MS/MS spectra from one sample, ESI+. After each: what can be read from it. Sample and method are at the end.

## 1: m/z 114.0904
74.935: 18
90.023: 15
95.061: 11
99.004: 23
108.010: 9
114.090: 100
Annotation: Ion formula C6H12NO+; adduct and structure open. A better scan would help confirm this. Observed at 497 s.

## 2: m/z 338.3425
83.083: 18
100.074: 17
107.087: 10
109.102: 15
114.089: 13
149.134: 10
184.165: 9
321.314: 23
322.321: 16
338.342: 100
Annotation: Ion formula C22H44NO+; adduct and structure open. Observed at 465 s.

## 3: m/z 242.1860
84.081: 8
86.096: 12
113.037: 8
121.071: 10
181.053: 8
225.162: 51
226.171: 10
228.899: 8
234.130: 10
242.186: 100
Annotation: Ion formula probably C12H24N3O2+. A better scan would help confirm this. Observed at 488 s.

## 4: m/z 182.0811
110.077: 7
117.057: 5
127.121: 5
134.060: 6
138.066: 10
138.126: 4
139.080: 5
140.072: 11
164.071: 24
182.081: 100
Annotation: Ion formula probably C9H12NO3+. Observed at 478 s.

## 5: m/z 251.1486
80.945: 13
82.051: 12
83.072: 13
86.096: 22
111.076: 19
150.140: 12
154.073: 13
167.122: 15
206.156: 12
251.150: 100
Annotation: Ion formula probably C12H19N4O2+. A better scan would help confirm this. Observed at 443 s.
Peak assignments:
86.096: C5H12N+
251.150: precursor

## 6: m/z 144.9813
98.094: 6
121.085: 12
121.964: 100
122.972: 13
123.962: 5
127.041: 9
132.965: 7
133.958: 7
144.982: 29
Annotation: Reads as inorganic or metal-containing ion. Observed at 482 s.

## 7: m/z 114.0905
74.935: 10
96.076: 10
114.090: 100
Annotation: Ion formula probably C6H12NO+. A better scan would help confirm this. Observed at 503 s.

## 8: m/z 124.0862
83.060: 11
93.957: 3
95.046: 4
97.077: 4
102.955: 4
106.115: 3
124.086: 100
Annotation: Ion formula probably C6H10N3+. Observed at 489 s.
Peak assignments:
83.060: C4H7N2+ (C2H3N lost)
97.077: C5H9N2+ (HCN lost)
124.086: precursor

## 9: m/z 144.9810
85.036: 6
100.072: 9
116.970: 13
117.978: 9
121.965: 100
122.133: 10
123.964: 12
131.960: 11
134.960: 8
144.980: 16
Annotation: Reads as inorganic or metal-containing ion. Observed at 478 s.

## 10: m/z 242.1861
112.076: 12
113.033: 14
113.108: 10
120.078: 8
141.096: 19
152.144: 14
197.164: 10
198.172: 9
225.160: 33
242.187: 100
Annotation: Likely formula C12H23N3O2 ([M+H]+, ion C12H24N3O2+). Observed at 489 s.
Chance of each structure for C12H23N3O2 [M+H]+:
3-(4-aminobutyl)-6-(2-methylpropyl)piperazine-2,5-dione, CC(C)CC1NC(=O)C(CCCCN)NC1=O (0.12)
3-(4-aminobutyl)-6-[(2S)-butan-2-yl]piperazine-2,5-dione, CCC(C)C1NC(=O)C(CCCCN)NC1=O (in silico) (0.06)
other (0.82)
Peak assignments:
112.076: C6H10NO+
113.033: C4H5N2O2+
113.108: C6H13N2+
152.144: C10H18N+ (C2H6N2O2 lost)
197.164: C11H21N2O+ (CH3NO lost)
225.160: C12H21N2O2+ (NH3 lost)
242.187: precursor

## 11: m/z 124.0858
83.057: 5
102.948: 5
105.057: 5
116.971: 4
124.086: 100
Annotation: Ion formula C6H10N3+; adduct and structure open. A better scan would help confirm this. Observed at 480 s.

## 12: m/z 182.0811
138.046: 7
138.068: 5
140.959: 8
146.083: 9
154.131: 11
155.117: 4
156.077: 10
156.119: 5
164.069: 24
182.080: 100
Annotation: Ion formula probably C9H12NO3+. Observed at 444 s.

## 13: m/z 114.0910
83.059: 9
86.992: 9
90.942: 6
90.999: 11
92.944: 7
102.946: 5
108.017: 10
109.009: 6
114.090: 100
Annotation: Ion formula probably C6H12NO+. Observed at 493 s.

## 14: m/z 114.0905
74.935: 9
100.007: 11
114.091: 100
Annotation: Ion formula probably C6H12NO+. A better scan would help confirm this. Observed at 492 s.

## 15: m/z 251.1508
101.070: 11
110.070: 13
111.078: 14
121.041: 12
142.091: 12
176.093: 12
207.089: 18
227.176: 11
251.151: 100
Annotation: Ion formula probably C12H19N4O2+. A better scan would help confirm this. Observed at 440 s.

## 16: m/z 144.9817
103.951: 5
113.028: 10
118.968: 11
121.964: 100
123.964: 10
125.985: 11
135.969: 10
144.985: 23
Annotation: Reads as inorganic or metal-containing ion. Observed at 459 s.

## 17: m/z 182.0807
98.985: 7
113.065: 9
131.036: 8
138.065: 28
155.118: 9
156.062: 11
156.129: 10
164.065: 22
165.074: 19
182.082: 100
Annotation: No confident match or formula. Observed at 446 s.

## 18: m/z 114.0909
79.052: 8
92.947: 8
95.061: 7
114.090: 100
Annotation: Ion formula probably C6H12NO+. Observed at 500 s.

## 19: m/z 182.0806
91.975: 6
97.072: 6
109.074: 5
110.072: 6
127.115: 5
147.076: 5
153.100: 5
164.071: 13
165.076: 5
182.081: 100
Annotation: Ion formula probably C9H12NO3+. Observed at 476 s.

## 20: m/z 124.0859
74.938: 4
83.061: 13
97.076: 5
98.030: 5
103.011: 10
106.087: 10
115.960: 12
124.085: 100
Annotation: Ion formula C6H10N3+; adduct and structure open. A better scan would help confirm this. Observed at 450 s.

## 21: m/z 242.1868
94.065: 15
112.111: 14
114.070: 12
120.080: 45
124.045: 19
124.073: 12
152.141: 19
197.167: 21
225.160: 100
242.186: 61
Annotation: Ion formula probably C12H24N3O2+. Observed at 487 s.
Peak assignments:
94.065: C6H8N+
112.111: C7H14N+
120.080: C8H10N+
152.141: C10H18N+ (C2H6N2O2 lost)
225.160: C12H21N2O2+ (NH3 lost)
242.186: precursor

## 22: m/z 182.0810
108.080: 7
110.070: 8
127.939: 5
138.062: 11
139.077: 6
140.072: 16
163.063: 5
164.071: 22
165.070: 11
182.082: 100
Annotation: Ion formula probably C9H12NO3+. Observed at 476 s.

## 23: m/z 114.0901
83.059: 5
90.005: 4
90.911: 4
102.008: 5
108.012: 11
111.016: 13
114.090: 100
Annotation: Ion formula probably C6H12NO+. A better scan would help confirm this. Observed at 506 s.

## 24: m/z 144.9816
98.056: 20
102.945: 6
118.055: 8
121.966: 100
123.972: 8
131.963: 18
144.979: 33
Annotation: Reads as inorganic or metal-containing ion. Observed at 483 s.

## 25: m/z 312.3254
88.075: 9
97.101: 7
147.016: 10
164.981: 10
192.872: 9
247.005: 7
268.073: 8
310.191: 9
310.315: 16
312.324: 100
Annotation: Ion formula probably C20H42NO+. A better scan would help confirm this. Observed at 441 s.

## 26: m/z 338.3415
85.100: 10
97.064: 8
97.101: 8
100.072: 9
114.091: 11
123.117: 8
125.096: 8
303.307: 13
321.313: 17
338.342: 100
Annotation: A weak lead: FA 22:1 amide, C22H43NO, [M+H]+. Observed at 465 s.
Peak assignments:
85.100: C6H13+
97.064: C6H9O+
97.101: C7H13+
114.091: C6H12NO+
123.117: C9H15+
125.096: C8H13O+
321.313: C22H41O+ (NH3 lost)
338.342: precursor

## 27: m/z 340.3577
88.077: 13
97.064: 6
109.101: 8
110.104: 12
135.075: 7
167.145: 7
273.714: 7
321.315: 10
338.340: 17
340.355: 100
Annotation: Ion formula probably C22H46NO+. A better scan would help confirm this. Observed at 481 s.

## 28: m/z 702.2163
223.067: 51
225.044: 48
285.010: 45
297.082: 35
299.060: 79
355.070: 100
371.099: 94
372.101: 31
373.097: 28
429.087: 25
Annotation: Reads as siloxane background ion. Observed at 476 s.

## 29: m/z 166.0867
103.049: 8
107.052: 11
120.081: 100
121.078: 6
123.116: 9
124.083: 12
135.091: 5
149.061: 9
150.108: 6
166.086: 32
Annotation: Tentatively Phenylalanine, NC(Cc1ccccc1)C(=O)O (C9H11NO2, [M+H]+). A better scan would help confirm this. Observed at 488 s.
Chance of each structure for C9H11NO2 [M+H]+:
Phenylalanine, NC(Cc1ccccc1)C(=O)O (0.62)
other (0.38)
Peak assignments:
120.081: C8H10N+ (CH2O2 lost)
166.086: precursor

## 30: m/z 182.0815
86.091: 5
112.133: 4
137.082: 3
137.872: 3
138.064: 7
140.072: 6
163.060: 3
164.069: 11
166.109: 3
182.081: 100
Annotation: Likely formula C9H11NO3 ([M+H]+, ion C9H12NO3+). Observed at 508 s.

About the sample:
Sample origin: Escherichia coli
Instrument: maXis 4G
Preparation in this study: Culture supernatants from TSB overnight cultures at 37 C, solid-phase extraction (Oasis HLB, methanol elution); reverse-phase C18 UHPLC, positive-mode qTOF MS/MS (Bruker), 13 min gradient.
Medium: tryptic soy broth
Extract: solid-phase extraction, methanol eluate
Material: culture supernatant
Title: AMG Bloom Attack
